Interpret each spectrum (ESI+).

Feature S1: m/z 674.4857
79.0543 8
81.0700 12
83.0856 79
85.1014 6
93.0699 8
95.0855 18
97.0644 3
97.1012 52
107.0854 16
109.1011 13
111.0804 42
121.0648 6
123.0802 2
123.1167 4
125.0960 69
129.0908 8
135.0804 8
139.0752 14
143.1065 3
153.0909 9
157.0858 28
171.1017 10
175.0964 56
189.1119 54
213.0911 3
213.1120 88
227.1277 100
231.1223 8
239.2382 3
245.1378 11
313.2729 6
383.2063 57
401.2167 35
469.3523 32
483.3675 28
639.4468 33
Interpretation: Best ion formula, uncertain: C36H68NO10+. Retention 8.0 min.
Fragment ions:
  639.4468 C36H63O9+
  483.3675 C28H51O6+
  469.3523 C27H49O6+
  401.2167 C20H33O8+
  313.2729 C19H37O3+
  245.1378 C12H21O5+
  231.1223 C11H19O5+
  227.1277 C12H19O4+
  213.1120 C11H17O4+
  189.1119 C9H17O4+
  175.0964 C8H15O4+
  171.1017 C9H15O3+
  157.0858 C8H13O3+
  153.0909 C9H13O2+
  139.0752 C8H11O2+
  129.0908 C7H13O2+
  123.1167 C9H15+
  121.0648 C8H9O+
  111.0804 C7H11O+
  109.1011 C8H13+
  107.0854 C8H11+
  97.1012 C7H13+
  95.0855 C7H11+
  93.0699 C7H9+
  85.1014 C6H13+
  83.0856 C6H11+
  81.0700 C6H9+
  79.0543 C6H7+

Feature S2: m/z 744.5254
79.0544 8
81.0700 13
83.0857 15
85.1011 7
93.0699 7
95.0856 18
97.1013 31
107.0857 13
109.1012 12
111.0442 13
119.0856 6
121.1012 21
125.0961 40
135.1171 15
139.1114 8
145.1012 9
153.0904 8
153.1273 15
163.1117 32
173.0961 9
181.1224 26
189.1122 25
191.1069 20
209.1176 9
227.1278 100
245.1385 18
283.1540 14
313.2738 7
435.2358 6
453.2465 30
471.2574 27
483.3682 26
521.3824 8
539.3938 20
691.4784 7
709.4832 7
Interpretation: Best ion formula, uncertain: C40H74NO11+. Retention 8.1 min.
Fragment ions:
  691.4784 C40H67O9+
  539.3938 C31H55O7+
  521.3824 C31H53O6+
  483.3682 C28H51O6+
  471.2574 C24H39O9+
  313.2738 C19H37O3+
  283.1540 C15H23O5+
  245.1385 C12H21O5+
  227.1278 C12H19O4+
  209.1176 C12H17O3+
  191.1069 C12H15O2+
  189.1122 C9H17O4+
  181.1224 C11H17O2+
  173.0961 C12H13O+
  163.1117 C11H15O+
  153.1273 C10H17O+
  153.0904 C9H13O2+
  145.1012 C11H13+
  139.1114 C9H15O+
  135.1171 C10H15+
  119.0856 C9H11+
  111.0442 C6H7O2+
  109.1012 C8H13+
  107.0857 C8H11+
  97.1013 C7H13+
  95.0856 C7H11+
  93.0699 C7H9+
  85.1011 C6H13+
  83.0857 C6H11+
  81.0700 C6H9+
  79.0544 C6H7+

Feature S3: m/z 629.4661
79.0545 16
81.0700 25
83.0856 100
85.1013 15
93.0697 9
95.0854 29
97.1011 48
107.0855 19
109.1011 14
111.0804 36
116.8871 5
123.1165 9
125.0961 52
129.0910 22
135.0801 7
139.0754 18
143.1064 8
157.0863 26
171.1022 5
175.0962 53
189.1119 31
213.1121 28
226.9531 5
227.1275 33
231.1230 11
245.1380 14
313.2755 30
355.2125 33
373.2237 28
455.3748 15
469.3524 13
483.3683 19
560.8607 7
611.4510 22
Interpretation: Best ion formula, uncertain: C35H65O9+. Retention 8.1 min.
Fragment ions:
  611.4510 C35H63O8+
  483.3683 C28H51O6+
  469.3524 C27H49O6+
  455.3748 C27H51O5+
  373.2237 C19H33O7+
  355.2125 C19H31O6+
  245.1380 C12H21O5+
  231.1230 C11H19O5+
  227.1275 C12H19O4+
  213.1121 C11H17O4+
  189.1119 C9H17O4+
  175.0962 C8H15O4+
  171.1022 C9H15O3+
  157.0863 C8H13O3+
  143.1064 C8H15O2+
  139.0754 C8H11O2+
  129.0910 C7H13O2+
  123.1165 C9H15+
  111.0804 C7H11O+
  109.1011 C8H13+
  107.0855 C8H11+
  97.1011 C7H13+
  95.0854 C7H11+
  93.0697 C7H9+
  85.1013 C6H13+
  83.0856 C6H11+
  81.0700 C6H9+
  79.0545 C6H7+

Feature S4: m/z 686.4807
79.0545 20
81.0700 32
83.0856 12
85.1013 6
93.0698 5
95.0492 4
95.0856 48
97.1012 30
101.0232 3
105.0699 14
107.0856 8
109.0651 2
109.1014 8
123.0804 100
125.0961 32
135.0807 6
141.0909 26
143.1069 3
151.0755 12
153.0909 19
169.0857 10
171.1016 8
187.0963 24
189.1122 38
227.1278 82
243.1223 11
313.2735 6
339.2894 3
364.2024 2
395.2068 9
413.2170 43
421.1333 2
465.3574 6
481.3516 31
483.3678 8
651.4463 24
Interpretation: Best ion formula, uncertain: C37H68NO10+. Retention 8.1 min.
Fragment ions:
  651.4463 C37H63O9+
  483.3678 C28H51O6+
  481.3516 C28H49O6+
  465.3574 C28H49O5+
  413.2170 C21H33O8+
  313.2735 C19H37O3+
  243.1223 C12H19O5+
  227.1278 C12H19O4+
  189.1122 C9H17O4+
  187.0963 C9H15O4+
  171.1016 C9H15O3+
  169.0857 C9H13O3+
  153.0909 C9H13O2+
  151.0755 C9H11O2+
  141.0909 C8H13O2+
  109.1014 C8H13+
  107.0856 C8H11+
  105.0699 C8H9+
  97.1012 C7H13+
  95.0856 C7H11+
  93.0698 C7H9+
  85.1013 C6H13+
  83.0856 C6H11+
  81.0700 C6H9+
  79.0545 C6H7+

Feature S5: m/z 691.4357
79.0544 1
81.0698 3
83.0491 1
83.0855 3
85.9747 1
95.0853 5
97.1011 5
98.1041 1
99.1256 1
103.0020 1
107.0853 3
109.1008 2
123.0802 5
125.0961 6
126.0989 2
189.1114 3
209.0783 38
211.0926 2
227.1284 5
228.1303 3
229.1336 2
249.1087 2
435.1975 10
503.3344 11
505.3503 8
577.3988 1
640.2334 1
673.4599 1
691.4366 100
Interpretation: Ion C37H64NaO10+, likely [M+Na]+ of C37H64O10; structure open. Another ion of the same compound would help confirm this. Retention 8.1 min.
Fragment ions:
  691.4366 precursor
  435.1975 C21H32NaO8+
  249.1087 C12H18NaO4+
  227.1284 C12H19O4+
  209.0783 C9H14NaO4+
  189.1114 C9H17O4+
  109.1008 C8H13+
  107.0853 C8H11+
  97.1011 C7H13+
  95.0853 C7H11+
  83.0855 C6H11+
  81.0698 C6H9+

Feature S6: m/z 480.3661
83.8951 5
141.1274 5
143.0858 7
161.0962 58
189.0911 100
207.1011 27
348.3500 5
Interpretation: Best ion formula, uncertain: C28H50NO5+. Retention 8.1 min.
Fragment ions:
  207.1011 C12H15O3+
  189.0911 C12H13O2+
  161.0962 C11H13O+
  143.0858 C11H11+
  141.1274 C9H17O+
Ranked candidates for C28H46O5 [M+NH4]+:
  0.10 CCCC=C1OC(=O)C2=C1CCC(O)C2OC(=O)CCCCCCCCCCCCCCC
  0.07 CCCC=C1OC(=O)C2=C1CCC(OC(=O)CCCCCCCCCCCCCCC)C2O
  0.83 not listed

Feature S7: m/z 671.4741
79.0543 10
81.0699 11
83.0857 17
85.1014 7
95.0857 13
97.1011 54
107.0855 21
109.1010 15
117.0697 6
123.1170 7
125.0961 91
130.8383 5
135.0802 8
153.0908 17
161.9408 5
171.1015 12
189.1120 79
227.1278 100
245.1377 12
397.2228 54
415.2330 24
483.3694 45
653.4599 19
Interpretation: Best ion formula, uncertain: C37H67O10+. Retention 8.1 min.
Fragment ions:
  653.4599 C37H65O9+
  483.3694 C28H51O6+
  415.2330 C21H35O8+
  397.2228 C21H33O7+
  245.1377 C12H21O5+
  227.1278 C12H19O4+
  189.1120 C9H17O4+
  171.1015 C9H15O3+
  153.0908 C9H13O2+
  123.1170 C9H15+
  117.0697 C9H9+
  109.1010 C8H13+
  107.0855 C8H11+
  97.1011 C7H13+
  95.0857 C7H11+
  85.1014 C6H13+
  83.0857 C6H11+
  81.0699 C6H9+
  79.0543 C6H7+

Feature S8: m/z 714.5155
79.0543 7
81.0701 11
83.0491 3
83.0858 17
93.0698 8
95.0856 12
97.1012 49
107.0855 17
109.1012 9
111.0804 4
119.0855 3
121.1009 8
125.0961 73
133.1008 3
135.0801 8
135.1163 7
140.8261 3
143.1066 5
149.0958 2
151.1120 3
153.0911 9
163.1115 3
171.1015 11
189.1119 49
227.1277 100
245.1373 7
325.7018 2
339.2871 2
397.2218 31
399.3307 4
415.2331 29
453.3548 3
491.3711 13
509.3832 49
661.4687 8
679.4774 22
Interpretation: Best ion formula, uncertain: C39H72NO10+. Retention 8.1 min.
Fragment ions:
  679.4774 C39H67O9+
  661.4687 C39H65O8+
  509.3832 C30H53O6+
  491.3711 C30H51O5+
  415.2331 C21H35O8+
  397.2218 C21H33O7+
  245.1373 C12H21O5+
  227.1277 C12H19O4+
  189.1119 C9H17O4+
  171.1015 C9H15O3+
  153.0911 C9H13O2+
  143.1066 C8H15O2+
  135.1163 C10H15+
  109.1012 C8H13+
  107.0855 C8H11+
  97.1012 C7H13+
  95.0856 C7H11+
  93.0698 C7H9+
  83.0858 C6H11+
  81.0701 C6H9+
  79.0543 C6H7+

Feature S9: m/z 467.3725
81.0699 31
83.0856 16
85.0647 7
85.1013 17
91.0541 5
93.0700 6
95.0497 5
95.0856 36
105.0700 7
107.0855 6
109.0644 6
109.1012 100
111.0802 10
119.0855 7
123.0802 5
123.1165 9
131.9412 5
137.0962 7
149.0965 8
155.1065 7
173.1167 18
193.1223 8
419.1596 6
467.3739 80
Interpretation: Best ion formula, uncertain: C28H51O5+. Retention 8.2 min.
Fragment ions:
  467.3739 precursor
  193.1223 C12H17O2+
  173.1167 C9H17O3+
  155.1065 C9H15O2+
  149.0965 C10H13O+
  137.0962 C9H13O+
  123.1165 C9H15+
  119.0855 C9H11+
  111.0802 C7H11O+
  109.1012 C8H13+
  109.0644 C7H9O+
  107.0855 C8H11+
  105.0700 C8H9+
  95.0856 C7H11+
  95.0497 C6H7O+
  93.0700 C7H9+
  91.0541 C7H7+
  85.1013 C6H13+
  85.0647 C5H9O+
  83.0856 C6H11+
  81.0699 C6H9+

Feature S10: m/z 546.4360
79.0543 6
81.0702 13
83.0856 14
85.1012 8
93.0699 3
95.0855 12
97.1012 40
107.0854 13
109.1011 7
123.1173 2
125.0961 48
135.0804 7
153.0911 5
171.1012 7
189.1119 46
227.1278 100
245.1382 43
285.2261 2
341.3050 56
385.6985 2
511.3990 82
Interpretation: Ion C30H60NO7+, likely [M+NH4]+ of C30H56O7; structure open. Likely class: Glycerolipids. Retention 8.2 min.
Fragment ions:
  511.3990 C30H55O6+
  341.3050 C21H41O3+
  245.1382 C12H21O5+
  227.1278 C12H19O4+
  189.1119 C9H17O4+
  171.1012 C9H15O3+
  153.0911 C9H13O2+
  109.1011 C8H13+
  107.0854 C8H11+
  97.1012 C7H13+
  95.0855 C7H11+
  85.1012 C6H13+
  83.0856 C6H11+
  81.0702 C6H9+
  79.0543 C6H7+

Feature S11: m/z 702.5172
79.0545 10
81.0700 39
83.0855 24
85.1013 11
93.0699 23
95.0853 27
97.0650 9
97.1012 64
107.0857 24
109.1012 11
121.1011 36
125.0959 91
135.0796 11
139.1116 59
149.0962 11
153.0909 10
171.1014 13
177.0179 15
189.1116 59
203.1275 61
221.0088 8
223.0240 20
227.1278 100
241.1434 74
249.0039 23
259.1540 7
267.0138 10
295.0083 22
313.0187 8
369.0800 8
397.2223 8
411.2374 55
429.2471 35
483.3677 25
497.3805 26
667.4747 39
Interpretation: Best ion formula, uncertain: C38H72NO10+. Retention 8.2 min.
Fragment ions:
  667.4747 C38H67O9+
  483.3677 C28H51O6+
  429.2471 C22H37O8+
  259.1540 C13H23O5+
  241.1434 C13H21O4+
  227.1278 C12H19O4+
  223.0240 C10H7O6+
  203.1275 C10H19O4+
  189.1116 C9H17O4+
  177.0179 C9H5O4+
  171.1014 C9H15O3+
  153.0909 C9H13O2+
  149.0962 C10H13O+
  139.1116 C9H15O+
  109.1012 C8H13+
  107.0857 C8H11+
  97.1012 C7H13+
  97.0650 C6H9O+
  95.0853 C7H11+
  93.0699 C7H9+
  85.1013 C6H13+
  83.0855 C6H11+
  81.0700 C6H9+
  79.0545 C6H7+

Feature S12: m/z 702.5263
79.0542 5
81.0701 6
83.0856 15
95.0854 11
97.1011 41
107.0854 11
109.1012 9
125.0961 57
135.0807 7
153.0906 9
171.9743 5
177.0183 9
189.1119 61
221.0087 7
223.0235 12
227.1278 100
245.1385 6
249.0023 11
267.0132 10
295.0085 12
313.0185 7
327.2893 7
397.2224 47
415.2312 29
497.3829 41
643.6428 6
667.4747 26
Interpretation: By mass alone: 109.1012 C8H13+, 107.0854 C8H11+, 97.1011 C7H13+, 95.0854 C7H11+, 83.0856 C6H11+, 81.0701 C6H9+, 79.0542 C6H7+. No confident formula. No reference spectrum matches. Retention 8.3 min.

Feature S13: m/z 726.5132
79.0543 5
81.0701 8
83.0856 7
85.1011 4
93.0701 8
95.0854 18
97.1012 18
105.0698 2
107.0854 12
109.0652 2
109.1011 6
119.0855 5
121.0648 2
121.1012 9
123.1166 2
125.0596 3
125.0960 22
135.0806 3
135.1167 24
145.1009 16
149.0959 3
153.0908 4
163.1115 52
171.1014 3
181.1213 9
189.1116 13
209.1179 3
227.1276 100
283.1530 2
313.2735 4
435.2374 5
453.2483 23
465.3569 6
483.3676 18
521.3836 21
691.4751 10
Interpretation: Ion C40H72NO10+, likely [M+NH4]+ of C40H68O10; structure open. Retention 8.3 min.
Fragment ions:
  691.4751 C40H67O9+
  521.3836 C31H53O6+
  483.3676 C28H51O6+
  465.3569 C28H49O5+
  453.2483 C24H37O8+
  227.1276 C12H19O4+
  189.1116 C9H17O4+
  181.1213 C11H17O2+
  163.1115 C11H15O+
  153.0908 C9H13O2+
  145.1009 C11H13+
  135.1167 C10H15+
  119.0855 C9H11+
  109.1011 C8H13+
  107.0854 C8H11+
  97.1012 C7H13+
  95.0854 C7H11+
  93.0701 C7H9+
  83.0856 C6H11+
  81.0701 C6H9+
  79.0543 C6H7+

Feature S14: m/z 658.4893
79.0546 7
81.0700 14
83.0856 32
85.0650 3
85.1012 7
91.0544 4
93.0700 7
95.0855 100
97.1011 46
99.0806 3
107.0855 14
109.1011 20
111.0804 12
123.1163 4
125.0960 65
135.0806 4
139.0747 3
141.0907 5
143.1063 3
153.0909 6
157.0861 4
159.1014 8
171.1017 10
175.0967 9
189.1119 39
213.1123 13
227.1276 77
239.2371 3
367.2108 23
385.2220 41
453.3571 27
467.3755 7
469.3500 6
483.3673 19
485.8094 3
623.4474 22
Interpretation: Best ion formula, uncertain: C36H68NO9+. Retention 8.3 min.
Fragment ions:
  483.3673 C28H51O6+
  469.3500 C27H49O6+
  453.3571 C27H49O5+
  385.2220 C20H33O7+
  227.1276 C12H19O4+
  213.1123 C11H17O4+
  189.1119 C9H17O4+
  175.0967 C8H15O4+
  171.1017 C9H15O3+
  159.1014 C8H15O3+
  157.0861 C8H13O3+
  153.0909 C9H13O2+
  141.0907 C8H13O2+
  111.0804 C7H11O+
  109.1011 C8H13+
  107.0855 C8H11+
  97.1011 C7H13+
  95.0855 C7H11+
  93.0700 C7H9+
  91.0544 C7H7+
  85.1012 C6H13+
  83.0856 C6H11+
  81.0700 C6H9+
  79.0546 C6H7+

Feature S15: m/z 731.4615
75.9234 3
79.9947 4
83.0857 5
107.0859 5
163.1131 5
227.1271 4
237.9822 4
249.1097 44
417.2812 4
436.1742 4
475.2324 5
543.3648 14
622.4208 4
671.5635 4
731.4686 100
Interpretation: By mass alone: 107.0859 C8H11+, 83.0857 C6H11+. No confident formula. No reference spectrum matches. Retention 8.3 min.

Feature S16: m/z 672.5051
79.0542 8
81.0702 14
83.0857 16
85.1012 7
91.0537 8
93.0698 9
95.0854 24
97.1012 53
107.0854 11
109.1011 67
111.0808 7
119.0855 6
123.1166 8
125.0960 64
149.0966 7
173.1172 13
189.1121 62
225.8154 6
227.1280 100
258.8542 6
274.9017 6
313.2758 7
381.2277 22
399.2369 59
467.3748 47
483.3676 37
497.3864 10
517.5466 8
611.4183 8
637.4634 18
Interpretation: Best ion formula, uncertain: C37H70NO9+. Retention 8.4 min.
Fragment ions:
  483.3676 C28H51O6+
  467.3748 C28H51O5+
  399.2369 C21H35O7+
  227.1280 C12H19O4+
  189.1121 C9H17O4+
  173.1172 C9H17O3+
  149.0966 C10H13O+
  123.1166 C9H15+
  119.0855 C9H11+
  111.0808 C7H11O+
  109.1011 C8H13+
  107.0854 C8H11+
  97.1012 C7H13+
  95.0854 C7H11+
  93.0698 C7H9+
  91.0537 C7H7+
  85.1012 C6H13+
  83.0857 C6H11+
  81.0702 C6H9+
  79.0542 C6H7+

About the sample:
Species named by the depositors: Homo sapiens
MS platform: Q Exactive
Preparation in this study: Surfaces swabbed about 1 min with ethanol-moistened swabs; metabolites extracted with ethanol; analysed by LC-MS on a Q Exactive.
Setting: house
Material: surface swab
Extract: ethanol
Project: Homechem LCMS data
